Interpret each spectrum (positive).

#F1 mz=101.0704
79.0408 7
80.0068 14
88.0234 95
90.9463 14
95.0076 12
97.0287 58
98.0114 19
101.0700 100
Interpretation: Ion C4H9N2O+, likely [M+H]+ of C4H8N2O; structure open. Much of the strong signal is not assigned to this ion. Elutes at 6.6 min.

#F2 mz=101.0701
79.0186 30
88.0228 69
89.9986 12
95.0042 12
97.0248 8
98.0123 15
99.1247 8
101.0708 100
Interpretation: Ion C4H9N2O+, likely [M+H]+ of C4H8N2O; structure open. Much of the strong signal is not assigned to this ion. Elutes at 6.6 min.

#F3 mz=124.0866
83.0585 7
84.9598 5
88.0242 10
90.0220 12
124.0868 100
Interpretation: Best ion formula, uncertain: C6H10N3+. Elutes at 6.6 min.

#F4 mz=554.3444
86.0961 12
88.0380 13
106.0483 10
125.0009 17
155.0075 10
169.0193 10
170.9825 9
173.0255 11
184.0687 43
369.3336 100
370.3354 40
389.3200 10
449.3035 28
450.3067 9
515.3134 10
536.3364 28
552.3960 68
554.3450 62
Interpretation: The ion is C26H53NO9P+. A better scan would help confirm this. Elutes at 6.7 min.

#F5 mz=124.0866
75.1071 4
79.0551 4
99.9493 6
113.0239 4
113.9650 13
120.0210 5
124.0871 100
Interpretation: The ion is C6H10N3+. A better scan would help confirm this. Elutes at 6.7 min.

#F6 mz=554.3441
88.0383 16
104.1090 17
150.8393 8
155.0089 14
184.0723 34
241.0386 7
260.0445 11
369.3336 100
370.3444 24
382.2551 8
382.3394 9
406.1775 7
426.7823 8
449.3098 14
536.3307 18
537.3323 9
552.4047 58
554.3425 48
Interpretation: Probably LPS 20:0, C26H52NO9P, as [M+H]+. Elutes at 6.7 min.
Fragment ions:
88.0383: C3H6NO2+
155.0089: C3H8O5P+
184.0723: C5H15NO4P+
369.3336: C23H45O3+
536.3307: C26H51NO8P+
554.3425: C26H53NO9P+ precursor

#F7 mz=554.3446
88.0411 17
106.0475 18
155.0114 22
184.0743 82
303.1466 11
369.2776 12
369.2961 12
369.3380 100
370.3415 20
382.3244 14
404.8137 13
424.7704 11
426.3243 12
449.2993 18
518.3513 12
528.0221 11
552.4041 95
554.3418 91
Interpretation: Best ion formula, uncertain: C26H53NO9P+. Elutes at 6.7 min.

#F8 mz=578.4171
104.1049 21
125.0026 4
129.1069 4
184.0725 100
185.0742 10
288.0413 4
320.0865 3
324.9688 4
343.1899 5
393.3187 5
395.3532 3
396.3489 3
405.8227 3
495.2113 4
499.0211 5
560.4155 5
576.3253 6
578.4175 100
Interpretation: Probably LPC 22:1 or its isomer PC O-22:1, C30H60NO7P, as [M+H]+. Elutes at 6.7 min.
Fragment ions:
184.0725: C5H15NO4P+
578.4175: C30H61NO7P+ precursor

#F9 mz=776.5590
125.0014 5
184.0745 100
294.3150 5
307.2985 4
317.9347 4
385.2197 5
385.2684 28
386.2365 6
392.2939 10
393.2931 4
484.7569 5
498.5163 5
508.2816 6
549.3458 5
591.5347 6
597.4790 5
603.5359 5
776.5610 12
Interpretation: Best ion formula, uncertain: C45H79NO7P+. Class: Glycerophospholipids. Elutes at 6.8 min.
Fragment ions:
184.0745: C12H10NO+
294.3150: C20H40N+
307.2985: C21H39O+
385.2684: C18H42O6P+
392.2939: C27H38NO+
508.2816: C27H43NO6P+
776.5610: C45H79NO7P+ precursor

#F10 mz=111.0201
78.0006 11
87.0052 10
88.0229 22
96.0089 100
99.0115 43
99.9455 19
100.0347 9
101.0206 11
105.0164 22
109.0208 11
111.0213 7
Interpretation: Best ion formula, uncertain: C2H8O3P+. A better scan would help confirm this. Much of the strong signal is not assigned to this ion. Elutes at 6.8 min.

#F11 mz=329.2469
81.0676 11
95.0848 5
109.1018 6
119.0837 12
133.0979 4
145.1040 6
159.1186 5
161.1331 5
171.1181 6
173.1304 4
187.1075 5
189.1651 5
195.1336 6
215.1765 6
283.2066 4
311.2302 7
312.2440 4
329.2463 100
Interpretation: The ion is C22H33O2+. Elutes at 6.9 min.

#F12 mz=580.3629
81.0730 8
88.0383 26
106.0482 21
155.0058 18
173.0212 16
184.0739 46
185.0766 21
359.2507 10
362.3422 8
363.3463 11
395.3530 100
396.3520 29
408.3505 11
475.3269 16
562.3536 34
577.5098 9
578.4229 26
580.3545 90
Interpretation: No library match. No formula scored well. Precursor loses H2O to 562.3536. Fragments with one fitting formula: 88.0383 C3H6NO2+. Elutes at 6.9 min.

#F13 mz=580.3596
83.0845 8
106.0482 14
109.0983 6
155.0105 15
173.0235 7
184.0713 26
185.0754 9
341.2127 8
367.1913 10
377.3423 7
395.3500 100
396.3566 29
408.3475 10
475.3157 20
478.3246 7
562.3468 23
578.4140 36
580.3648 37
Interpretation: Probably LPS 22:1, C28H54NO9P, as [M+H]+. Elutes at 6.9 min.
Fragment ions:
83.0845: C6H11+
155.0105: C3H8O5P+
395.3500: C25H47O3+
408.3475: C25H46NO3+
475.3157: C25H48O6P+
562.3468: C28H53NO8P+
580.3648: C28H55NO9P+ precursor

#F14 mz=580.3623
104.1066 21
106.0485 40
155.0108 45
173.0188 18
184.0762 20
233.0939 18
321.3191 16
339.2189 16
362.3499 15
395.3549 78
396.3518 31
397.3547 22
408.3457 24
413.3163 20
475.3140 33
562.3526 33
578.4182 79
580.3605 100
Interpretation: The ion is C28H55NO9P+. A better scan would help confirm this. Elutes at 6.9 min.

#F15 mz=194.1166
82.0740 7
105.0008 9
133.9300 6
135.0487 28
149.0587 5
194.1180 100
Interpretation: Best ion formula, uncertain: C11H16NO2+. Elutes at 7.0 min.

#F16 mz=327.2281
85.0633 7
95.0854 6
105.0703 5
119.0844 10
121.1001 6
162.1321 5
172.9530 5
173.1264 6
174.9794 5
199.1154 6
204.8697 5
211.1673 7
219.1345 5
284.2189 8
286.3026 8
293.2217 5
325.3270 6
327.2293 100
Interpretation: Best ion formula, uncertain: C20H32NaO2+. Elutes at 7.0 min.

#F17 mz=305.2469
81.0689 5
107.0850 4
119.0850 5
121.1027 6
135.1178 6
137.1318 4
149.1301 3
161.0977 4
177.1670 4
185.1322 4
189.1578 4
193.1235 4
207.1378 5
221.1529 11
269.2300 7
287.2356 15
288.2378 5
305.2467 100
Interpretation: The ion is C20H33O2+. Elutes at 7.0 min.

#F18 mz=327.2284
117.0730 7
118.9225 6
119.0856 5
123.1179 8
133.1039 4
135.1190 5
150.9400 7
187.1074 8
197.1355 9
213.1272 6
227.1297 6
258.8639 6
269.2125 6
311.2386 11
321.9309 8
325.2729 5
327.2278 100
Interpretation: Best ion formula, uncertain: C20H32NaO2+. A better scan would help confirm this. Elutes at 7.0 min.

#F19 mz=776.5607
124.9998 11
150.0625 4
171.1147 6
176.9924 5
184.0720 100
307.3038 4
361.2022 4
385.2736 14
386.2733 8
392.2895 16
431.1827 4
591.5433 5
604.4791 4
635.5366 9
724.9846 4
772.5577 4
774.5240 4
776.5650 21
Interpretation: Best ion formula, uncertain: C45H79NO7P+. A better scan would help confirm this. Elutes at 7.0 min.
Fragment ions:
124.9998: C2H6O4P+
184.0720: C5H15NO4P+
385.2736: C25H37O3+
392.2895: C20H43NO4P+
635.5366: C43H71O3+
776.5650: C45H79NO7P+ precursor

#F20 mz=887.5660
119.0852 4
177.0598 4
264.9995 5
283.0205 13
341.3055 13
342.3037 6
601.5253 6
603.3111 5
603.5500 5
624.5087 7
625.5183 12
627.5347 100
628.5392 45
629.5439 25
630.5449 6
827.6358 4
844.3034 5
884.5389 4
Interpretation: Tentatively the lipid PI 38:4 (C47H83O13P, [M+H]+). A better scan would help confirm this. Elutes at 7.0 min.
Fragment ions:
283.0205: C8H12O9P+
341.3055: C21H41O3+
603.3111: C26H52O13P+
603.5500: C43H71O+
625.5183: C41H69O4+
627.5347: C41H71O4+

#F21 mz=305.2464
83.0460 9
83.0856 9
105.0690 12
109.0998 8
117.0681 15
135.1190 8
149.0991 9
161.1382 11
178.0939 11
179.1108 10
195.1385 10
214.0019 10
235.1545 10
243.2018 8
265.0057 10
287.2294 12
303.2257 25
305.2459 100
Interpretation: Best ion formula, uncertain: C20H33O2+. Elutes at 7.1 min.

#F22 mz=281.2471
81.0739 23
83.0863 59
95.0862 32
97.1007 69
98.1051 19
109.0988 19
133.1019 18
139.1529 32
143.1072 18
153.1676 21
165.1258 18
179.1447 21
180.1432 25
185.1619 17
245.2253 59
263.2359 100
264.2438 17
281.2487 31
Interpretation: The ion is C18H33O2+. Elutes at 7.1 min.

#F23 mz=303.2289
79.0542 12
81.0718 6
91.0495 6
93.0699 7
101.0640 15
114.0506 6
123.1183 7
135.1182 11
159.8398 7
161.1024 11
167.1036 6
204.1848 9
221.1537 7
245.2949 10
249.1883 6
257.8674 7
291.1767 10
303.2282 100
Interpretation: Best ion formula, uncertain: C18H32NaO2+. A better scan would help confirm this. Elutes at 7.1 min.

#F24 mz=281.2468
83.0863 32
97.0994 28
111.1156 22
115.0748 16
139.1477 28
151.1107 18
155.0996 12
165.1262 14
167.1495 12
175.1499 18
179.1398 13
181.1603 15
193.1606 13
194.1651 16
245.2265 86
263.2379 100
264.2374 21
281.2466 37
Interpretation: The ion is C18H33O2+. A better scan would help confirm this. Elutes at 7.1 min.

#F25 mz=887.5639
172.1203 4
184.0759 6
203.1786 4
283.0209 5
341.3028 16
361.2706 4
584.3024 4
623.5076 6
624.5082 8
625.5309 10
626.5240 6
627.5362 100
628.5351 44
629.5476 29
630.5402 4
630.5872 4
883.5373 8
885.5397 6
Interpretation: The ion is C47H84O13P+. Elutes at 7.1 min.

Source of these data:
Organism or sample type: Mus musculus
MS platform: maXis
Preparation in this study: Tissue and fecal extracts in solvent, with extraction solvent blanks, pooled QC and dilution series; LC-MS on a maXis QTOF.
Project: CalTech murine model autism study
Repository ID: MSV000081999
